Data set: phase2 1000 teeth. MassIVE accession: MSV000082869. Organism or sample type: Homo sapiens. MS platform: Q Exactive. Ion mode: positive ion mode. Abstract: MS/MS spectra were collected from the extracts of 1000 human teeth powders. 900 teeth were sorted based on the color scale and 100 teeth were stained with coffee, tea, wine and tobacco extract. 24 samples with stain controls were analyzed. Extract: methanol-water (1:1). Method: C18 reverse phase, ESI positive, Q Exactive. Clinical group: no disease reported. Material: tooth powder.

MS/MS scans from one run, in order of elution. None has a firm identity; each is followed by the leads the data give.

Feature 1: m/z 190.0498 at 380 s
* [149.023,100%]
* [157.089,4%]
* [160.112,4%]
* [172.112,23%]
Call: Ion formula probably C10H8NO3+.

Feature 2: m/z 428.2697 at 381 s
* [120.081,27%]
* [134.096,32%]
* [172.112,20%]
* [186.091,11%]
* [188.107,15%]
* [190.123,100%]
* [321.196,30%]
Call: Ion formula probably C28H34N3O+.

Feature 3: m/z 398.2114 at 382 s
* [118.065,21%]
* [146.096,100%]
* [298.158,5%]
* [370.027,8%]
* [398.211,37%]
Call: Low-mass fragments fit 146.096 C10H12N+, 118.065 C8H8N+. Formula candidates: C27H28NO2+ (80% of fragment height). The first would be C27H27NO2 as [M+H]+. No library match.

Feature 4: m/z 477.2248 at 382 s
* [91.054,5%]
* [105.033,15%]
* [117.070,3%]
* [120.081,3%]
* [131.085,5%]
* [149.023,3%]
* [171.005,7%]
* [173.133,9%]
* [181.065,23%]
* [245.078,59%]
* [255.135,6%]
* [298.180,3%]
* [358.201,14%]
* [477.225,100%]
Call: Ion formula probably C27H34NaO6+. Another ion of the same compound would help confirm this.

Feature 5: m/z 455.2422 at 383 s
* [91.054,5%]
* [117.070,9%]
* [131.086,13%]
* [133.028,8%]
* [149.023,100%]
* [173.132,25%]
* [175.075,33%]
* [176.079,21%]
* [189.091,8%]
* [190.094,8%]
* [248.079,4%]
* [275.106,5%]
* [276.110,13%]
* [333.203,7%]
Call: Ion formula probably C27H35O6+.
Possible structures for C27H34O6 [M+H]+ (probability): 3-[3-(2-carboxyethyl)-4-decoxybenzoyl]benzoic acid, CCCCCCCCCCOc1ccc(C(=O)c2cccc(C(=O)O)c2)cc1CCC(=O)O 0.20 | CC(C)C(=O)OCC(C)(C)C(Cc1ccccc1)(OC(=O)c1ccccc1C(=O)O)C(C)C 0.09 | something else 0.71

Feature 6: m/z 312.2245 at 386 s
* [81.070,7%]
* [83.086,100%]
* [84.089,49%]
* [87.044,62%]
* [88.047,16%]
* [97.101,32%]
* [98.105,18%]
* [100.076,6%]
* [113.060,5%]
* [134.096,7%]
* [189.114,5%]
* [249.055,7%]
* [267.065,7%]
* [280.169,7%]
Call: Ion formula probably C18H31O4+. What was isolated is the M+1 isotope of that ion.

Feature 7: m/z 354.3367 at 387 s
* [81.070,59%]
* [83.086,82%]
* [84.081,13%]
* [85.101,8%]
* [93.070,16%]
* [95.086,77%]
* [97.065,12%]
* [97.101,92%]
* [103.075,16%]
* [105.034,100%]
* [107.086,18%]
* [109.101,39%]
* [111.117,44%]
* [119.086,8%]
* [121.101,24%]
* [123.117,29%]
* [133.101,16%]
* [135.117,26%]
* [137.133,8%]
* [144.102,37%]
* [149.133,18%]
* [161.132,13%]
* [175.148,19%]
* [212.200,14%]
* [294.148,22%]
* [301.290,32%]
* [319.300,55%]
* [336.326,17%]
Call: Mass differences fit H2O to 336.326, H2O + NH3 to 319.300. Ion formula C22H44NO2+; adduct and structure open.

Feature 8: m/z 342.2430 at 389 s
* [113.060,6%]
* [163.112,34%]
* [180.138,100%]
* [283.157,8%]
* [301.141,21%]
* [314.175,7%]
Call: Ion formula probably C22H32NO2+.

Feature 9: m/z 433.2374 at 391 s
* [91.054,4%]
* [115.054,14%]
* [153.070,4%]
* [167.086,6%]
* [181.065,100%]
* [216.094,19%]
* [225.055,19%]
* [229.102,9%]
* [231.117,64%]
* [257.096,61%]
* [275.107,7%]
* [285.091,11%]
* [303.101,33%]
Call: Ion formula probably C28H33O4+.

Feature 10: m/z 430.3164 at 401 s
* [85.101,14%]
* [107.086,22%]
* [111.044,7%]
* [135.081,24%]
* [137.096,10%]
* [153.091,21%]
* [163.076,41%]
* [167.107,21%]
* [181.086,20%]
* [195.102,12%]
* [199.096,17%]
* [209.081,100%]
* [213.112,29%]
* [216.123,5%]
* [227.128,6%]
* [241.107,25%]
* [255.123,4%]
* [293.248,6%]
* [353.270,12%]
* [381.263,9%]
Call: Low-mass fragments fit 137.096 C9H13O+, 135.081 C9H11O+, 111.044 C6H7O2+, 107.086 C8H11+, 85.101 C6H13+. No confident formula. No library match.

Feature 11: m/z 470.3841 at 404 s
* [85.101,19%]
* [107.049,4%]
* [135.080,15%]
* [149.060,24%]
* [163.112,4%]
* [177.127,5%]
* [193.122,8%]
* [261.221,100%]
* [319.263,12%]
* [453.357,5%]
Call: Ion formula probably C27H52NO5+. This scan alone may not settle the call. Much of the strong signal is not assigned to this ion.

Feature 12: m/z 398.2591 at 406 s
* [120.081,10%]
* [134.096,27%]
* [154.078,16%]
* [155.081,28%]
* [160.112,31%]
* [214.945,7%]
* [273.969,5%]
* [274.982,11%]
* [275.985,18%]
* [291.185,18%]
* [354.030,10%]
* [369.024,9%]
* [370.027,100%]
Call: Low-mass fragments fit 160.112 C11H14N+, 155.081 C7H11N2O2+, 134.096 C9H12N+, 120.081 C8H10N+. No confident formula. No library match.

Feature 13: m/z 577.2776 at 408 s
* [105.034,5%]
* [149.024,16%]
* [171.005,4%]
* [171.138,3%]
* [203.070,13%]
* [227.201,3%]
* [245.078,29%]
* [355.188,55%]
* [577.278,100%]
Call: Ion formula probably C32H42NaO8+.
